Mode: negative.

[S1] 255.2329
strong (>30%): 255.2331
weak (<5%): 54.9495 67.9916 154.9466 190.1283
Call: Best ion formula, uncertain: C16H31O2-. A better scan would help confirm this. RT 1.8 min. Collision energy 40.

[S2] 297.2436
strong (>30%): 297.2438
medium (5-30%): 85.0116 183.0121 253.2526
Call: Best ion formula, uncertain: C18H33O3-. A better scan would help confirm this. RT 1.8 min. Collision energy 40.

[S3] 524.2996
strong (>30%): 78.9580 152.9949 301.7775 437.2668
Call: Ion formula C24H47NO9P-; adduct and structure open. A better scan would help confirm this. Estimated probability 0.97. RT 1.8 min. Collision energy 40.
Peak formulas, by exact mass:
- 437.2668: C21H42O7P- (loss of C3H5NO2)
- 152.9949: C3H6O5P-
- 78.9580: O3P-

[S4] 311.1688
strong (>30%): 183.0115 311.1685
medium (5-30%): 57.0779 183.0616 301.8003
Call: Best ion formula, uncertain: C17H27O3S-. A better scan would help confirm this. Estimated probability 0.70. RT 1.8 min. Collision energy 40.
Peak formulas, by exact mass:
- 311.1685: C17H27O3S- (precursor)
- 183.0115: C8H7O3S-
Candidates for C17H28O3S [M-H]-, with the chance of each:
- 11% C11-LAS, CCCCCCC(CCCC)c1ccc(S(=O)(=O)O)cc1
- 4% 4-undecan-3-ylbenzenesulfonic acid, CCCCCCCCC(CC)c1ccc(S(=O)(=O)O)cc1
- 3% 4-undecylbenzenesulfonic acid, CCCCCCCCCCCc1ccc(S(=O)(=O)O)cc1
- 82% other

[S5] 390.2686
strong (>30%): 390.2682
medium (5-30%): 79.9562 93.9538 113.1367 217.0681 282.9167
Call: Ion formula C20H40NO4S-; adduct and structure open. A better scan would help confirm this. RT 1.8 min. Collision energy 40.

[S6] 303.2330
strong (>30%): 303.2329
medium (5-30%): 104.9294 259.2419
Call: Ion C20H31O2-, likely [M-H]- of C20H32O2; structure open. A better scan would help confirm this. Estimated probability 0.86. RT 1.8 min. Collision energy 40.
Peak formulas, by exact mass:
- 303.2329: C20H31O2- (precursor)
- 259.2419: C19H31- (loss of CO2)

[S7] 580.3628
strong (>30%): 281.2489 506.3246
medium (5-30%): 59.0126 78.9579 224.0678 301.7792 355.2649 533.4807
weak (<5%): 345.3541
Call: Tentatively the lipid LPC 18:1 (C26H52NO7P, [M+CH3COO]-). Estimated probability 0.56. RT 1.8 min. Collision energy 40.
Peak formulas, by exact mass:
- 506.3246: C25H49NO7P- (loss of C3H6O2)
- 281.2489: C18H33O2-

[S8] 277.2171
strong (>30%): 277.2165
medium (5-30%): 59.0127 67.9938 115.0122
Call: Ion formula C18H29O2-; adduct and structure open. A better scan would help confirm this. RT 1.8 min. Collision energy 40.

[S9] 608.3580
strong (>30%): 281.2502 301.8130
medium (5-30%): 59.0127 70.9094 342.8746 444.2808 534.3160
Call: Best ion formula, uncertain: C29H55NO10P-. RT 1.9 min. Collision energy 40.

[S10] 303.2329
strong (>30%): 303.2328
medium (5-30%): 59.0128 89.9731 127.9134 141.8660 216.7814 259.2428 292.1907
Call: Ion formula C20H31O2-; adduct and structure open. A better scan would help confirm this. RT 1.9 min. Collision energy 40.

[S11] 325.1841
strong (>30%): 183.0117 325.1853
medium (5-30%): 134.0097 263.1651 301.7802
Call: Ion C18H29O3S-, likely [M-H]- of C18H30O3S; structure open. A better scan would help confirm this. Estimated probability 0.76. RT 1.9 min. Collision energy 40.
Peak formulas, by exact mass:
- 325.1853: C18H29O3S- (precursor)
- 263.1651: C16H23O3- (loss of C2H6S)
- 183.0117: C8H7O3S-
Candidates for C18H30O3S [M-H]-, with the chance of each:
- 21% Dodecylbenzenesulfonic acid, CCCCCCCCCCCCc1ccc(S(=O)(=O)O)cc1
- 9% 4-dodecan-3-ylbenzenesulfonic acid, CCCCCCCCCC(CC)c1ccc(S(=O)(=O)O)cc1
- 8% 2-dodecylbenzenesulfonic acid, CCCCCCCCCCCCc1ccccc1S(=O)(=O)O
- 62% other

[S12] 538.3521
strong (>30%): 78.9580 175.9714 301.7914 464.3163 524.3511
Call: Best ion formula, uncertain: C26H53NO8P-. RT 1.9 min. Collision energy 40.

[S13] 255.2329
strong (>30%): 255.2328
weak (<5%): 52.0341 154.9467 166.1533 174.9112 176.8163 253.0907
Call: Best ion formula, uncertain: C16H31O2-. A better scan would help confirm this. RT 1.9 min. Collision energy 40.

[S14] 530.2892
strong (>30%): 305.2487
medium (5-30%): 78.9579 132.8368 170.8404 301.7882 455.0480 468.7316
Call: Candidate ion formulas, none certain: C26H45NO8P- 0.27. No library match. RT 1.9 min. Collision energy 40.

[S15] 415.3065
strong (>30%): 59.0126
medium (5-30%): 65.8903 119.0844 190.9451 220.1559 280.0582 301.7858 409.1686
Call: Best ion formula, uncertain: C23H43O6-. A better scan would help confirm this. Some main peaks are unassigned, so the spectrum may be mixed. RT 1.9 min. Collision energy 40.

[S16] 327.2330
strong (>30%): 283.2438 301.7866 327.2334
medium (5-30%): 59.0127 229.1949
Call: Best ion formula, uncertain: C22H31O2-. RT 1.9 min. Collision energy 40.

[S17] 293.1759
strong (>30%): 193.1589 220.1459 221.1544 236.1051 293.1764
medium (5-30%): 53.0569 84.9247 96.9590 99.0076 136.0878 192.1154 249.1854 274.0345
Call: Losses from the precursor: CO2 to 249.1854. No confident formula. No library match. RT 1.9 min. Collision energy 40.

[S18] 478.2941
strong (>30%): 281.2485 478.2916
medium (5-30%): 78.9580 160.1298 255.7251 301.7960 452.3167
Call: Ion C23H45NO7P-, likely [M-H]- of C23H46NO7P; structure open. Estimated probability 0.71. RT 1.9 min. Collision energy 40.
Peak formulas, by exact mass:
- 478.2916: C23H45NO7P- (precursor)
- 281.2485: C18H33O2-

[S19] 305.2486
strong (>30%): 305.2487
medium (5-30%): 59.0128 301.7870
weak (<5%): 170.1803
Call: Best ion formula, uncertain: C20H33O2-. A better scan would help confirm this. RT 2.0 min. Collision energy 40.

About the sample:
Source: Homo sapiens
Mass spectrometer: Thermo Q Exactive HF hybrid Orbitrap
Treatment: mock infection (DMEM only)
Material: A549 cells
Time: 4 days
Strain: A549
Title: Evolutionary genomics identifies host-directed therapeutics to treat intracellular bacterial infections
